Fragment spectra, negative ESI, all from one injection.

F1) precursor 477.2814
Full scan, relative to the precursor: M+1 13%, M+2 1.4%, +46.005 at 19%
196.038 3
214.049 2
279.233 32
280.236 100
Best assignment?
Ion formula C23H43NO7P-; adduct and structure open. What was isolated is the M+1 isotope of that ion. It comes off at 3.0 min. Collision energy 30.

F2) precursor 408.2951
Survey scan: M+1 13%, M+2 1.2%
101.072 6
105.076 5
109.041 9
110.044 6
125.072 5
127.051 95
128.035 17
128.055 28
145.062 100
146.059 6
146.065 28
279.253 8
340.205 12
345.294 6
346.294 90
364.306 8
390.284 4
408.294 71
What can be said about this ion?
Likely the lipid FA 18:2 amide of glutamine (C23H40N2O4, [M-H]-). What was isolated is the M+1 isotope of that ion. Confidence 0.85. It comes off at 3.0 min. Collision energy 30.

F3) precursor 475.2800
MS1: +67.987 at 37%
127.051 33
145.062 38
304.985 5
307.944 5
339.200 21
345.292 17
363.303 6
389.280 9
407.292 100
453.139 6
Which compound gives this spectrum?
Likely the lipid FA 18:2 amide of glutamine (C23H40N2O4, [M-H+HCOONa]-). This ion alone may not settle the call. Confidence 0.74. It comes off at 3.0 min. Collision energy 30.
Assigned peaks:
  407.292 = C23H39N2O4- loss of CHNaO2
  363.303 = C22H39N2O2- loss of C2HNaO4
  345.292 = C22H37N2O- loss of C2H3NaO5
  145.062 = C5H9N2O3-
  127.051 = C5H7N2O2-

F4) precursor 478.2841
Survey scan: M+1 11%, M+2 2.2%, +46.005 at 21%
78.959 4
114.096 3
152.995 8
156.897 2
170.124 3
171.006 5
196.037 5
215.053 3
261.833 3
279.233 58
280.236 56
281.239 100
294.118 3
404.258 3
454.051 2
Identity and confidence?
Likely the lipid LPE 18:2 (C23H44NO7P, [M-H]-). What was isolated is the M+2 isotope of that ion. Confidence 0.77. It comes off at 3.0 min. Collision energy 30.

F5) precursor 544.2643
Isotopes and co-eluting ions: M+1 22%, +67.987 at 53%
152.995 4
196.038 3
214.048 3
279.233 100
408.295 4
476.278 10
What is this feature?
A weak lead: LPE 18:2, C23H44NO7P, [M-H+HCOONa]-. This ion alone may not settle the call. Confidence 0.57. It comes off at 3.0 min. Collision energy 30.
Assigned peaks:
  279.233 = C18H31O2-

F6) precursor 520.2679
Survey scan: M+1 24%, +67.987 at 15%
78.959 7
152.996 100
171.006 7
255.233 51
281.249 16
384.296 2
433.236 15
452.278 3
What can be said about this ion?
Ion C24H43NO9P-, likely [M-H]- of C24H44NO9P; structure open. Likely class: Glycerophospholipids. Confidence 0.94. It comes off at 3.0 min. Collision energy 30.
Assigned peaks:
  433.236 = C21H38O7P- loss of C3H5NO2
  281.249 = C18H33O2-
  255.233 = C16H31O2-
  171.006 = C3H8O6P-
  152.996 = C3H6O5P-
  78.959 = O3P-

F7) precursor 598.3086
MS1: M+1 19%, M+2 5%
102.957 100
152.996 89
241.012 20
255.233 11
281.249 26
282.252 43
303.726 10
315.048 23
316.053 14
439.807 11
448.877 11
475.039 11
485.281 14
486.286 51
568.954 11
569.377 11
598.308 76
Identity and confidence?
Ion formula C27H50O12P-; adduct and structure open. What was isolated is the M+1 isotope of that ion. It comes off at 3.0 min. Collision energy 30.

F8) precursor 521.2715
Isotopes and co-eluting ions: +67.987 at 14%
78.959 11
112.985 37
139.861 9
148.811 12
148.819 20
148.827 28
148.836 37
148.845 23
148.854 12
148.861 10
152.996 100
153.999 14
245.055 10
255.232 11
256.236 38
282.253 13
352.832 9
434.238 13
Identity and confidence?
Ion formula C24H43NO9P-; adduct and structure open. What was isolated is the M+1 isotope of that ion. It comes off at 3.0 min. Collision energy 30.

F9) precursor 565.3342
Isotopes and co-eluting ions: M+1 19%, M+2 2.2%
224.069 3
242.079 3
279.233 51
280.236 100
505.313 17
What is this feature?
Ion formula C27H51NO9P-; adduct and structure open. What was isolated is the M+1 isotope of that ion. It comes off at 3.1 min. Collision energy 30.

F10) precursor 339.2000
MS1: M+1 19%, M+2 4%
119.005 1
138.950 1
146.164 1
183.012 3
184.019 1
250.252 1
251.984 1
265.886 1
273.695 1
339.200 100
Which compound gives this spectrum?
Tentative composition C19H31O3S-. This scan alone may not settle the call. It comes off at 3.1 min. Collision energy 30.

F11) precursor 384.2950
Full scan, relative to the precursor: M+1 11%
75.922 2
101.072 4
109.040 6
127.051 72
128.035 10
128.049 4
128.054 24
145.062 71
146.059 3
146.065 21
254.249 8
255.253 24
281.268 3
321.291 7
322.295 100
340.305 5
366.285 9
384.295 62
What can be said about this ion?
Ion formula C21H39N2O4-; adduct and structure open. What was isolated is the M+1 isotope of that ion. It comes off at 3.1 min. Collision energy 30.

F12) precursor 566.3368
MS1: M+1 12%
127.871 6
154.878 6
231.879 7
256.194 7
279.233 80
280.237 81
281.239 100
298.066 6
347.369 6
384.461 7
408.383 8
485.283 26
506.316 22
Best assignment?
Likely the lipid LPC 18:2 (C26H50NO7P, [M+HCOO]-). What was isolated is the M+2 isotope of that ion. Confidence 0.85. It comes off at 3.1 min. Collision energy 30.

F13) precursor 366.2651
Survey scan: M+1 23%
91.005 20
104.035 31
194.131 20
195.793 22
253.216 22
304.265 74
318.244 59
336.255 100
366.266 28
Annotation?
A weak lead: FA 18:2 amide of serine, C21H37NO4, [M-H]-. Confidence 0.64. It comes off at 3.1 min. Collision energy 30.
Assigned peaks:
  366.266 = C21H36NO4- (precursor)
  336.255 = C20H34NO3- loss of CH2O
  318.244 = C20H32NO2- loss of CH4O2
  304.265 = C20H34NO- loss of CH2O3
  253.216 = C16H29O2- loss of C5H7NO2
  194.131 = C12H18O2-•
  104.035 = C3H6NO3-

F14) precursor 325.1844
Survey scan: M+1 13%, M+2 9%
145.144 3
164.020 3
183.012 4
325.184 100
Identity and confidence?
Tentative composition C18H29O3S-. This scan alone may not settle the call. It comes off at 3.1 min. Collision energy 30.

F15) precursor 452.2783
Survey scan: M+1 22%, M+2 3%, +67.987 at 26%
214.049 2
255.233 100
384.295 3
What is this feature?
Likely the lipid LPE 16:0 (C21H44NO7P, [M-H]-). Confidence 0.81. It comes off at 3.1 min. Collision energy 30.
Assigned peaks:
  255.233 = C16H31O2- loss of C5H12NO5P

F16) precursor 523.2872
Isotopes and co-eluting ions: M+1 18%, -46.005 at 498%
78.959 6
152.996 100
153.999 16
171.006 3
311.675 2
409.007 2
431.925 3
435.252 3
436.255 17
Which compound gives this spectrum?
Ion formula C24H45NO9P-; adduct and structure open. Likely class: Glycerophospholipids. What was isolated is the M+1 isotope of that ion. Confidence 0.98. It comes off at 3.1 min. Collision energy 30.

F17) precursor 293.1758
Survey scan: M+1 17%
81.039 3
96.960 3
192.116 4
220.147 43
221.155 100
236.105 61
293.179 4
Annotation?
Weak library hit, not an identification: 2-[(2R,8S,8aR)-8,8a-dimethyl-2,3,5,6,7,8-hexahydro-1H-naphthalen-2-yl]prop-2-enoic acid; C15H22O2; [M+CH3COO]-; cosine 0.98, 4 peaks. Candidate ion formulas, none certain: C17H25O4- 0.83. It comes off at 3.1 min. Collision energy 30.

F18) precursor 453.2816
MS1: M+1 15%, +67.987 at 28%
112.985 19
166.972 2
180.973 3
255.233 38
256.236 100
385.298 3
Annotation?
Ion formula C21H43NO7P-; adduct and structure open. What was isolated is the M+1 isotope of that ion. It comes off at 3.1 min. Collision energy 30.

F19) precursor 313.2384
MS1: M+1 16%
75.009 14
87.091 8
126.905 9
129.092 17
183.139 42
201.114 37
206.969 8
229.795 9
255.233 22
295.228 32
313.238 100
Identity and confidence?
Likely the lipid FA 18:1;O2 (C18H34O4, [M-H]-). Confidence 0.76. It comes off at 3.1 min. Collision energy 30.
Assigned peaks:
  313.238 = C18H33O4- (precursor)
  295.228 = C18H31O3- loss of H2O
  255.233 = C16H31O2- loss of C2H2O2
  201.114 = C10H17O4- loss of C8H16
  183.139 = C11H19O2- loss of C7H14O2
  129.092 = C7H13O2- loss of C11H20O2
  75.009 = C2H3O3-

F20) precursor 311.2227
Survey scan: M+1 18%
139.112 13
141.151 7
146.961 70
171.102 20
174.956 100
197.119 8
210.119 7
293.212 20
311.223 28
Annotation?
Tentative composition C18H31O4-. May be an in-source fragment. Some main peaks are unassigned, so the spectrum may be mixed. It comes off at 3.1 min. Collision energy 30.

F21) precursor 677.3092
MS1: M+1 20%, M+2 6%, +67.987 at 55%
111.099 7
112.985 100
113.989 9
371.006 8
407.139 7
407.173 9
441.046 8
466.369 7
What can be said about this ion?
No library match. Candidate ion formulas, none certain: C26H53N4O12S2- 0.15. It comes off at 3.1 min. Collision energy 30.

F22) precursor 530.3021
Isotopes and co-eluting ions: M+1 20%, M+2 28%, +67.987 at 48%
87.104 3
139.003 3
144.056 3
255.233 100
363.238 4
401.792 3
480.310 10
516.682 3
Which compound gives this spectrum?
Likely the lipid LPC 16:0 (C24H50NO7P, [M+Cl]-). This scan alone may not settle the call. Confidence 0.73. It comes off at 3.1 min. Collision energy 30.
Assigned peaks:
  255.233 = C16H31O2-

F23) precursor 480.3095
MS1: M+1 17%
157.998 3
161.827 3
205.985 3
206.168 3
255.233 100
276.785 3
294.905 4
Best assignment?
Ion C25H42N3O6-, likely [M-H]- of C25H43N3O6; structure open. This scan alone may not settle the call. Confidence 0.76. It comes off at 3.1 min. Collision energy 30.
Structure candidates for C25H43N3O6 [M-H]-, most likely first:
  0.38 P-Ara-C, CCCCCCCCCCCCCCCC(=O)OCC1OC(n2ccc(N)nc2=O)C(O)C1O
  0.62 something else
Assigned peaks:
  255.233 = C16H31O2-

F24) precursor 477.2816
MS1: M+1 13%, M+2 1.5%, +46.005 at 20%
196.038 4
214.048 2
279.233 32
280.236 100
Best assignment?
Ion formula C23H43NO7P-; adduct and structure open. What was isolated is the M+1 isotope of that ion. It comes off at 3.1 min. Collision energy 30.

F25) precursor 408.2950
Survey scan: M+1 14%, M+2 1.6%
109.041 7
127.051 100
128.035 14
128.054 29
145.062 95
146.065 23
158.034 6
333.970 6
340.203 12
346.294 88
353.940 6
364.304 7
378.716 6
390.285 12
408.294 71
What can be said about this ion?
Likely the lipid FA 18:2 amide of glutamine (C23H40N2O4, [M-H]-). What was isolated is the M+1 isotope of that ion. Confidence 0.85. It comes off at 3.1 min. Collision energy 30.

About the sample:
Sample origin: Helicoverpa armigera
Mass spectrometer: Thermo Fusion Tribrid Orbitrap
Material: whole larvae
Method: negative mode
Treatment: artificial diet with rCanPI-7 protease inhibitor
Time: early response (0.5-6 h)
Medium: artificial diet
Run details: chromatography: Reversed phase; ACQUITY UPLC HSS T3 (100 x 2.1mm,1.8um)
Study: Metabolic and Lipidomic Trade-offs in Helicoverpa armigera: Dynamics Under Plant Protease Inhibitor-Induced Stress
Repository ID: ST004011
